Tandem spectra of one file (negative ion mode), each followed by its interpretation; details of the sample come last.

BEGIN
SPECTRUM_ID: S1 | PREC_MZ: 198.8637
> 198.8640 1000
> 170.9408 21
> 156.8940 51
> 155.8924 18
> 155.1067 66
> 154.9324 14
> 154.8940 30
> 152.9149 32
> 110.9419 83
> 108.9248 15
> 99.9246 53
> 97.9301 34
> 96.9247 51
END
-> Reads as inorganic or metal-containing ion. The spectrum may be mixed. Eluted at 39.9 min. Collision energy 21.5.

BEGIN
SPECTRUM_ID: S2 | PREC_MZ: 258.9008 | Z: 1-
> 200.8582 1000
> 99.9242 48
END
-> Reads as inorganic or metal-containing ion. This scan alone may not settle the call. Eluted at 39.9 min. Collision energy 21.5.

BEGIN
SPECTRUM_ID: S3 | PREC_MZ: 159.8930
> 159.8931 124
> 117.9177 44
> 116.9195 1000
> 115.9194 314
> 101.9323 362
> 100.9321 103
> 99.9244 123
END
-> Reads as inorganic or metal-containing ion. The spectrum may be mixed. Eluted at 40.0 min. Collision energy 21.5.

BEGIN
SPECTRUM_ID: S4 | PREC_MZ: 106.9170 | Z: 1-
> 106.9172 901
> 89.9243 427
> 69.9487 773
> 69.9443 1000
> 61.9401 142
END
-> Reads as inorganic or metal-containing ion. Eluted at 40.0 min. Collision energy 21.5.

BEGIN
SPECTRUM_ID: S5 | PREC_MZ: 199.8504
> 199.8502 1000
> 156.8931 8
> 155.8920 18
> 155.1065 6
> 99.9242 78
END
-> Reads as inorganic or metal-containing ion. Eluted at 40.0 min. Collision energy 21.5.

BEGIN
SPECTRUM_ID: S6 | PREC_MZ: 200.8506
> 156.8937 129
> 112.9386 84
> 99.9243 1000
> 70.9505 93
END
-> Reads as inorganic or metal-containing ion. The spectrum may be mixed. Eluted at 40.0 min. Collision energy 21.5.

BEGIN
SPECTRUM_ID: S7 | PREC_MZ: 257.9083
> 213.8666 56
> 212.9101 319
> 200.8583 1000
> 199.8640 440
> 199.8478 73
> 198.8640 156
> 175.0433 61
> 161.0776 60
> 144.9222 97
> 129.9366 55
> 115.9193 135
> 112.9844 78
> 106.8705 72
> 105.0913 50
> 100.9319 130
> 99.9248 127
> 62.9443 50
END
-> Reads as inorganic or metal-containing ion. Eluted at 40.0 min. Collision energy 21.5.

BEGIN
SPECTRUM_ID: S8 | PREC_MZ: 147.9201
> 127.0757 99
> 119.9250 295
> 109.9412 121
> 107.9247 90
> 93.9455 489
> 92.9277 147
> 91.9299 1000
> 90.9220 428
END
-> Reads as inorganic or metal-containing ion. Eluted at 40.0 min. Collision energy 21.5.

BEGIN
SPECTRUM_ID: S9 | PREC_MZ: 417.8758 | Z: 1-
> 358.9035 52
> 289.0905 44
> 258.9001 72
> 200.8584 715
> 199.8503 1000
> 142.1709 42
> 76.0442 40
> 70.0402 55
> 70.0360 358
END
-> Reads as inorganic or metal-containing ion. Eluted at 40.0 min. Collision energy 21.5.

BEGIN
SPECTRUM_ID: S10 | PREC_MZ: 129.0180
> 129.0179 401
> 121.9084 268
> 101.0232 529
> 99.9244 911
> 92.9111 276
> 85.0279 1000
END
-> Reads as inorganic or metal-containing ion. This scan alone may not settle the call. The spectrum may be mixed. Eluted at 40.0 min. Collision energy 21.5.

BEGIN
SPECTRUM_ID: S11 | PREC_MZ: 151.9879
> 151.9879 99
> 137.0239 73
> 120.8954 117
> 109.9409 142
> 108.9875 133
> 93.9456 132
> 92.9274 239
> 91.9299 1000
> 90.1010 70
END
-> Reads as inorganic or metal-containing ion. Eluted at 40.0 min. Collision energy 21.5.

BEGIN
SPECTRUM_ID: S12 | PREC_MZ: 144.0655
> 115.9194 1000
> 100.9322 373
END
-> Reads as inorganic or metal-containing ion. Eluted at 40.0 min. Collision energy 21.5.

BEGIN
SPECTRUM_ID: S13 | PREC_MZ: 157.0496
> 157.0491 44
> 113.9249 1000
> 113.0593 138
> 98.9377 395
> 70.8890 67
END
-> Reads as inorganic or metal-containing ion. The spectrum may be mixed. Eluted at 40.0 min. Collision energy 21.5.

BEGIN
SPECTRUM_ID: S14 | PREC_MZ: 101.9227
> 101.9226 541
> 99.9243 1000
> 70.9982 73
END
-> Reads as inorganic or metal-containing ion. This scan alone may not settle the call. The spectrum may be mixed. Eluted at 40.1 min. Collision energy 21.5.

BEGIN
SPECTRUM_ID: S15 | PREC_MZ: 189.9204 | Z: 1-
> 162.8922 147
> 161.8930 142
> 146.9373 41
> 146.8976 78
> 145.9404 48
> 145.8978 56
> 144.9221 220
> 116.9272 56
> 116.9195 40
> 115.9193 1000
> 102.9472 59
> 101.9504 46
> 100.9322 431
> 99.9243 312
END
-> Reads as inorganic or metal-containing ion. Eluted at 40.1 min. Collision energy 21.5.

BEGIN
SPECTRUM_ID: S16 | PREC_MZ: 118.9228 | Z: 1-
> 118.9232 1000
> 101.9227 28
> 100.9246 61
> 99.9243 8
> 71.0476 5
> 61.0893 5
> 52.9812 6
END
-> Reads as inorganic or metal-containing ion. Eluted at 40.1 min. Collision energy 21.5.

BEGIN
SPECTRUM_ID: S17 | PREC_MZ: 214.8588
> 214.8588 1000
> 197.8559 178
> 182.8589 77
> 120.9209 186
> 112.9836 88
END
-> Reads as inorganic or metal-containing ion. The spectrum may be mixed. Eluted at 40.1 min. Collision energy 21.5.

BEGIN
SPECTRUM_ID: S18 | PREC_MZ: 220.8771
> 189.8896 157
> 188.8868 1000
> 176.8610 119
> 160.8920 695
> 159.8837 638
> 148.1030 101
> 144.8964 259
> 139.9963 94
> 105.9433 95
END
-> Reads as inorganic or metal-containing ion. Eluted at 40.1 min. Collision energy 21.5.

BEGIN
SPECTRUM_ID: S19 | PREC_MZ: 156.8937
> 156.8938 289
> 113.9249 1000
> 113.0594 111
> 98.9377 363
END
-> Reads as inorganic or metal-containing ion. The spectrum may be mixed. Eluted at 40.1 min. Collision energy 21.5.

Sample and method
Sample origin: Solanum lycopersicum
MS platform: Thermo Q Exactive Plus Orbitrap
Study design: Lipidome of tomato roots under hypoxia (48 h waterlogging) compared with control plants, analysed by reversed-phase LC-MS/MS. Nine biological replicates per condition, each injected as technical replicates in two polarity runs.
Material: roots
Strain: Moneymaker
Method: C30 reversed phase, negative mode
Extract: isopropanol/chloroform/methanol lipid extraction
Treatment: hypoxia (48 h waterlogging)
Data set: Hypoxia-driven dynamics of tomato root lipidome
